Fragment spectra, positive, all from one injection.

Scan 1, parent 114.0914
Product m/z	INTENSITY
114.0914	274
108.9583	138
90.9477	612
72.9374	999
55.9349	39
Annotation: Ion formula probably C6H12NO+. Much of the strong signal is not assigned to this ion. RT 72 s.

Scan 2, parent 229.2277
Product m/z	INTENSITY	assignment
229.2277	522	C13H29N2O+ (precursor)
170.1537	158	C10H20NO+ loss of C3H9N
116.0706	999
95.0606	36
87.0542	31
86.0965	718	C5H12N+
70.0654	129	C4H8N+
60.9517	29
60.0809	21
57.0703	25
Annotation: Composition C13H29N2O+; not identified further. RT 72 s.

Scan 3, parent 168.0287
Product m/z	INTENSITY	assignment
168.0292	999	C7H6NO4+ (precursor)
163.0264	96
150.0548	189
140.0342	996	C6H6NO3+ loss of CO
139.9822	226
129.9679	76
116.9658	202
112.0872	102
95.0605	120
73.9097	72
Annotation: Likely formula C7H5NO4 ([M+H]+, ion C7H6NO4+). A better scan would help confirm this. RT 75 s.
Chance of each structure for C7H5NO4 [M+H]+: 2,6-Pyridinedicarboxylic acid, O=C(O)c1cccc(C(=O)O)n1 11%; Lutidinic acid, O=C(O)c1ccnc(C(=O)O)c1 7%; Dinicotinic acid, O=C(O)c1cncc(C(=O)O)c1 4%; 6-formyl-4-oxo-1H-pyridine-2-carboxylic acid, O=Cc1cc(=O)cc(C(=O)O)[nH]1 3%; not listed 75%

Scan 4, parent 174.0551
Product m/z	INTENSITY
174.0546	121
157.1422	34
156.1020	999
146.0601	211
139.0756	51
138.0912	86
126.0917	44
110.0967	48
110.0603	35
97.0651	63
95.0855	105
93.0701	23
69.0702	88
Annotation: Likely formula C10H7NO2 ([M+H]+, ion C10H8NO2+). Much of the strong signal is not assigned to this ion. RT 75 s.

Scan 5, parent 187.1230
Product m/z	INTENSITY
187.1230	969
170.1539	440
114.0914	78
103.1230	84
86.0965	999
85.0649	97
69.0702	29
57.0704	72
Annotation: Ion formula probably C12H15N2+. RT 76 s.

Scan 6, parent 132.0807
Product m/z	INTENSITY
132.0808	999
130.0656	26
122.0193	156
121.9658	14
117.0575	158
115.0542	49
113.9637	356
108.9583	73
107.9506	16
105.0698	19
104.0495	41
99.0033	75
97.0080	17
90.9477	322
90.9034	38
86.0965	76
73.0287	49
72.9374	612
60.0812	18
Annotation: Ion formula probably C9H10N+. RT 77 s.

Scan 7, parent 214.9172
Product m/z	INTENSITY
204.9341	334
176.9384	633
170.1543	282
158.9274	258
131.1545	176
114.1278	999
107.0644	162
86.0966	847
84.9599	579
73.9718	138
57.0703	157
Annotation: Unknown. RT 77 s.

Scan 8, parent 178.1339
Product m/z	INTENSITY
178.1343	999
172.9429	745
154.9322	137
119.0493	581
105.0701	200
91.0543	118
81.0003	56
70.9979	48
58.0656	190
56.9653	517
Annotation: Composition C10H16N3+; not identified further. A better scan would help confirm this. RT 77 s.

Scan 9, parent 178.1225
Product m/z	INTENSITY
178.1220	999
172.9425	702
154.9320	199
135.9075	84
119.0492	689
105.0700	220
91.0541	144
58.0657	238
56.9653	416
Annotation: Composition C11H16NO+; not identified further. RT 79 s.

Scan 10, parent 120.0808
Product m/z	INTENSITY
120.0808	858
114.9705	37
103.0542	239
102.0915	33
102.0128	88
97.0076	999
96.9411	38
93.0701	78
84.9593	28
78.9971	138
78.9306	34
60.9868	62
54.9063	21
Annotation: Composition C8H10N+; not identified further. RT 85 s.

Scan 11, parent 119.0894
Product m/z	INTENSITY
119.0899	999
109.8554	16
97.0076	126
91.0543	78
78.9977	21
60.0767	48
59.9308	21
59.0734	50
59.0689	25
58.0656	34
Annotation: Mass differences fit C2H4O2 to 59.0689. RT 85 s.

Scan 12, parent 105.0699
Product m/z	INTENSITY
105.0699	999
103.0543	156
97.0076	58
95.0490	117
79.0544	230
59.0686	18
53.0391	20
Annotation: Composition C8H9+; not identified further. Possibly formed in the source. RT 86 s.

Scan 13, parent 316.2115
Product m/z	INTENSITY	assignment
316.2119	999	C16H30NO5+ (precursor)
297.8772	29
216.1231	966	C10H18NO4+
203.1386	37
199.1807	50
181.1873	33
176.0920	248	C7H14NO4+
159.0656	169	C7H11O4+
144.0647	35
115.0391	86	C5H7O3+
102.0913	66	C5H12NO+
100.0659	28
99.0438	69	C5H7O2+
86.0965	178	C5H12N+
85.0651	48	C5H9O+
84.0808	66	C5H10N+
63.0700	29
Annotation: Tentatively COC(=O)CCC(=O)OCCN1C(C)(C)CC(O)CC1(C)C (C16H29NO5, [M+H]+). RT 86 s.
Chance of each structure for C16H29NO5 [M+H]+: COC(=O)CCC(=O)OCCN1C(C)(C)CC(O)CC1(C)C 64%; C=C(CC(=O)OC)OOCCN1C(C)(C)CC(O)CC1(C)C 6%; COC(=O)CCC(=O)OCCN1C(C)(C)CCC(O)C1(C)C 3%; not listed 27%

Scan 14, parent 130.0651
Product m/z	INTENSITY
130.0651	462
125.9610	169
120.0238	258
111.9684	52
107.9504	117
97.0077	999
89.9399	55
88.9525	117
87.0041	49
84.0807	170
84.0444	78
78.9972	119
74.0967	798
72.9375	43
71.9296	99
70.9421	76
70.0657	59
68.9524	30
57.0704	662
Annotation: Ion formula probably C9H8N+. A better scan would help confirm this. RT 86 s.

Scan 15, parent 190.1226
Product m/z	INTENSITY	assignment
190.1226	999	C12H16NO+ (precursor)
162.0551	391
133.0650	193	C9H9O+ loss of C3H7N
128.1547	18
120.0808	20	C8H10N+ loss of C4H6O
105.0699	314	C8H9+ loss of C4H7NO
Annotation: Composition C12H16NO+; not identified further. RT 87 s.

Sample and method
Source given for the study: environmental samples
Acquired on: Q Exactive
Method: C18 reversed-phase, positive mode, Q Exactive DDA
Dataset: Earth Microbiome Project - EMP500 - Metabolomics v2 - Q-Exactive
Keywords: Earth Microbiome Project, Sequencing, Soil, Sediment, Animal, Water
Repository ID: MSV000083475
